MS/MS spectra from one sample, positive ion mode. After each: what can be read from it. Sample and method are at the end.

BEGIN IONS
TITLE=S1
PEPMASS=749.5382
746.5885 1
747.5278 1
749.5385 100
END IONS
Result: Tentative composition C38H78NaO12+. This ion alone may not settle the call. It comes off at 456 s.

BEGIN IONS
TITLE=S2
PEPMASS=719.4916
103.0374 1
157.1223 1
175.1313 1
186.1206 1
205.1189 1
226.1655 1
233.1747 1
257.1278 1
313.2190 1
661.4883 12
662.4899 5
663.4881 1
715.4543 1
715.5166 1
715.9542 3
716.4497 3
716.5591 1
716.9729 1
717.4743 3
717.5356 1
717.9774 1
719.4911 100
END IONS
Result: Tentative composition C36H72NaO12+. It comes off at 456 s.

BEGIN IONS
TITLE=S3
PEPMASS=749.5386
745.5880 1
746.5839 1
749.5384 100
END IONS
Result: Tentative composition C38H78NaO12+. This ion alone may not settle the call. It comes off at 457 s.

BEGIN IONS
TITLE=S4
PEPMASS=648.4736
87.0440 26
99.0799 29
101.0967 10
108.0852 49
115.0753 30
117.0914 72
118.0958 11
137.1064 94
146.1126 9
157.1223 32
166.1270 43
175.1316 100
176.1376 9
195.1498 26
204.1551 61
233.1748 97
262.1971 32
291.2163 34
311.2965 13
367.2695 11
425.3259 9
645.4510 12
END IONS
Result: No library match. Formula: undetermined. Small ions: 157.1223 C9H17O2+, 137.1064 C8H13N2+, 117.0914 C6H13O2+, 115.0753 C6H11O2+, 87.0440 C4H7O2+. It comes off at 457 s.

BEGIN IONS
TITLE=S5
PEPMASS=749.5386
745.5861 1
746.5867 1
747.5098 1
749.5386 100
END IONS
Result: Tentative composition C38H78NaO12+. This ion alone may not settle the call. It comes off at 458 s.

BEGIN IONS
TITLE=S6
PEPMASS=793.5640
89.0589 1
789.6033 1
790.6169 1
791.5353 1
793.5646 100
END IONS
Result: Tentative composition C40H82NaO13+. This ion alone may not settle the call. It comes off at 458 s.

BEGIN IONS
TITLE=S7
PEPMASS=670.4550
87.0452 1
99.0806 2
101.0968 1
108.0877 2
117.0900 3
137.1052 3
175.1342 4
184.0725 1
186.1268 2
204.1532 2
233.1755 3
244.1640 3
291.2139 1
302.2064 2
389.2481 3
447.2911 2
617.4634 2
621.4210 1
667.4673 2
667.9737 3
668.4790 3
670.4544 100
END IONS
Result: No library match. Formula: undetermined. Small ions: 99.0806 C6H11O+. It comes off at 459 s.

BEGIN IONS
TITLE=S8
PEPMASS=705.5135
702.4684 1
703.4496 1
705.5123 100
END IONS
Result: Tentative composition C36H74NaO11+. This ion alone may not settle the call. It comes off at 460 s.

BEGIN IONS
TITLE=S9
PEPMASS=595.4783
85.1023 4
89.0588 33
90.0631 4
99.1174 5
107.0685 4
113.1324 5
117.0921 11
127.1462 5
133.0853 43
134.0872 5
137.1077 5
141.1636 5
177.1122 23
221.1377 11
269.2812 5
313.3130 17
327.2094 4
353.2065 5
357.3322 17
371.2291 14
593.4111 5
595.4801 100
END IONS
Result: Likely formula C32H66O9 ([M+H]+, ion C32H67O9+). This scan alone may not settle the call. It comes off at 461 s.
Chance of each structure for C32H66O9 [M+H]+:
CCCCCCCCCCCCCCCCOCCOCCOCCOCCOCCOCCOCCOCCO: 31%
CC(C)(C)OCCCCCCCCCCCCCCOCCOCCOCCOCCOCCOCCOCCO: 4%
other: 65%
Peak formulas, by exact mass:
99.1174: C7H15+
113.1324: C8H17+
141.1636: C10H21+
595.4801: precursor

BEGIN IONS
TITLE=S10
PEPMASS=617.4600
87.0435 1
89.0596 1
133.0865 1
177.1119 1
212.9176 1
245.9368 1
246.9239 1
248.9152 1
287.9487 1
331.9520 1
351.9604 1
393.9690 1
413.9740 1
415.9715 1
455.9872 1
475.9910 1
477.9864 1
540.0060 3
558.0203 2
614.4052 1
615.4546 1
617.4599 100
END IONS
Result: Tentative composition C32H66NaO9+. This ion alone may not settle the call. It comes off at 463 s.

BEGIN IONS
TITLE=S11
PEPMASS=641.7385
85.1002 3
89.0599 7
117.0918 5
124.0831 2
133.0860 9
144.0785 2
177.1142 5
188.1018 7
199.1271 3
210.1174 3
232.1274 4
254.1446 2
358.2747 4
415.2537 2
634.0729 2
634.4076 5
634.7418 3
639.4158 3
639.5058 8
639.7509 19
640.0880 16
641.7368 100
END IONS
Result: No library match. Formula: undetermined. Small ions: 133.0860 C6H13O3+, 89.0599 C4H9O2+. Commonly read as 133.0860 (polyethylene glycol unit), 89.0599 (polyethylene glycol unit), though other structures fit. It comes off at 464 s.

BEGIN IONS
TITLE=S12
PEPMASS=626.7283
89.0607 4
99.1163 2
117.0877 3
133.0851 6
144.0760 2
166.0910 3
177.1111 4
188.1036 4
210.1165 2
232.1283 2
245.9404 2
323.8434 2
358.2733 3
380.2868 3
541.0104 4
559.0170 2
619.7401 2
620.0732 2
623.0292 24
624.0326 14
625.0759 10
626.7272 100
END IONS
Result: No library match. Formula: undetermined. Small ions: 144.0760 C5H10N3O2+, 99.1163 C7H15+. It comes off at 465 s.

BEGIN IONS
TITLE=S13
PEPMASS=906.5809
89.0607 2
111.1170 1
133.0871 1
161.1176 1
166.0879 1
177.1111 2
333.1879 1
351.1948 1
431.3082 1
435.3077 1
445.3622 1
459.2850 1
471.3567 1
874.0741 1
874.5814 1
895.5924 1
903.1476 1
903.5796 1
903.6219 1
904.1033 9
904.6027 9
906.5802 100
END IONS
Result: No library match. Formula: undetermined. Small ions: 161.1176 C8H17O3+, 111.1170 C8H15+. It comes off at 466 s.

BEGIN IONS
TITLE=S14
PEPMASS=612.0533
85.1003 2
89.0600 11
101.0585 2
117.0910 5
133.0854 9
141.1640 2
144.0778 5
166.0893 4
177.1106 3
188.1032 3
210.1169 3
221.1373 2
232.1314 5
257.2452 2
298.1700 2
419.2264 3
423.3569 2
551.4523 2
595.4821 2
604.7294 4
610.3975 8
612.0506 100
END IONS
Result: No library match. Formula: undetermined. Small ions: 141.1640 C10H21+, 117.0910 C6H13O2+, 89.0600 C4H9O2+. Commonly read as 89.0600 (polyethylene glycol unit), though other structures fit. It comes off at 466 s.

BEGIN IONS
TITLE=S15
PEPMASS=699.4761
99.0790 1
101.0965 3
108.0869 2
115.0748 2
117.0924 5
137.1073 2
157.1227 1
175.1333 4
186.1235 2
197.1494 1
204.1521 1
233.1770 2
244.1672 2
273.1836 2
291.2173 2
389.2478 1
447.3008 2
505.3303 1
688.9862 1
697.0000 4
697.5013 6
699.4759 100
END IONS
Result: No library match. Formula: undetermined. Small ions: 157.1227 C9H17O2+, 137.1073 C8H13N2+, 101.0965 C6H13O+. It comes off at 469 s.

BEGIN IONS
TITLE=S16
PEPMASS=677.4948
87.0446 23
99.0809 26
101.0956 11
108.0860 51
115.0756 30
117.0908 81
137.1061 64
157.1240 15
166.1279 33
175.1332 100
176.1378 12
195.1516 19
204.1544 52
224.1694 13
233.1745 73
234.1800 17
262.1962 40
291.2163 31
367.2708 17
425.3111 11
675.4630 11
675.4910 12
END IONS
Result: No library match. Formula: undetermined. Small ions: 117.0908 C6H13O2+, 115.0756 C6H11O2+, 99.0809 C6H11O+, 87.0446 C4H7O2+. It comes off at 470 s.

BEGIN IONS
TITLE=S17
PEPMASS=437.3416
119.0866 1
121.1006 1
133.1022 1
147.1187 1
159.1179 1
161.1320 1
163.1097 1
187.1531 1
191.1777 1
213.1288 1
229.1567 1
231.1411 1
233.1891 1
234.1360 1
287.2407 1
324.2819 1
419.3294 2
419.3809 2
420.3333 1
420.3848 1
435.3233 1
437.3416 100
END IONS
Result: Tentative composition C30H45O2+. It comes off at 470 s.

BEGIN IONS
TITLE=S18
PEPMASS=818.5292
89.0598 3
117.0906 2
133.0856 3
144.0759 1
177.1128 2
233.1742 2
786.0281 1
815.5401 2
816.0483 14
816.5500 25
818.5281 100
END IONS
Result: Tentative composition C46H77NO9P+. This scan alone may not settle the call. It comes off at 471 s.

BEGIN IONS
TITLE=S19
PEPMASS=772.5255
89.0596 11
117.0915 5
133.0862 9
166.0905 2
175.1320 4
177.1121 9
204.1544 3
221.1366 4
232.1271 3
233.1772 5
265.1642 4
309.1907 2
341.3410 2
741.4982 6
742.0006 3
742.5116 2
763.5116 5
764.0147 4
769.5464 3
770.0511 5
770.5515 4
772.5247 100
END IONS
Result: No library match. Formula: undetermined. Neutral losses: CH2O to 742.5116. Small ions: 133.0862 C6H13O3+, 117.0915 C6H13O2+, 89.0596 C4H9O2+. Commonly read as 133.0862 (polyethylene glycol unit), 89.0596 (polyethylene glycol unit), though other structures fit. It comes off at 472 s.

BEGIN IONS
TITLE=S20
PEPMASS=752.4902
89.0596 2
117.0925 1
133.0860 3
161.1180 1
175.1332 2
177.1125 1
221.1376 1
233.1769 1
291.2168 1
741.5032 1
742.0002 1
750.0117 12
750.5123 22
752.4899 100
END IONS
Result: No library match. Formula: undetermined. Small ions: 133.0860 C6H13O3+, 89.0596 C4H9O2+. It comes off at 472 s.

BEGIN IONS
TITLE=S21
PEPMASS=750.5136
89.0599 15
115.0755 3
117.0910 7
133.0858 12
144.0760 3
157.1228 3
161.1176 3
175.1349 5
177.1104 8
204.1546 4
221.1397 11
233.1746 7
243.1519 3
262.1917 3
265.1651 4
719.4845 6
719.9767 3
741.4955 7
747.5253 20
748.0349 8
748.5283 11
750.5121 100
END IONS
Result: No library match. Formula: undetermined. Small ions: 161.1176 C8H17O3+, 144.0760 C5H10N3O2+, 133.0858 C6H13O3+, 117.0910 C6H13O2+, 115.0755 C6H11O2+, 89.0599 C4H9O2+. Commonly read as 133.0858 (polyethylene glycol unit), 89.0599 (polyethylene glycol unit), though other structures fit. It comes off at 473 s.

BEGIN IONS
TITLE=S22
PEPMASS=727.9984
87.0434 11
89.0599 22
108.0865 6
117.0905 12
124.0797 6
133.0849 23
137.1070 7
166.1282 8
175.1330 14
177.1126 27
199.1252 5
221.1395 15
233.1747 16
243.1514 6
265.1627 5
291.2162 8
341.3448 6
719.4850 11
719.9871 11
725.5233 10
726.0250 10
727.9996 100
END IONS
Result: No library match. Formula: undetermined. Small ions: 137.1070 C8H13N2+, 89.0599 C4H9O2+, 87.0434 C4H7O2+. Commonly read as 89.0599 (polyethylene glycol unit), though other structures fit. It comes off at 474 s.
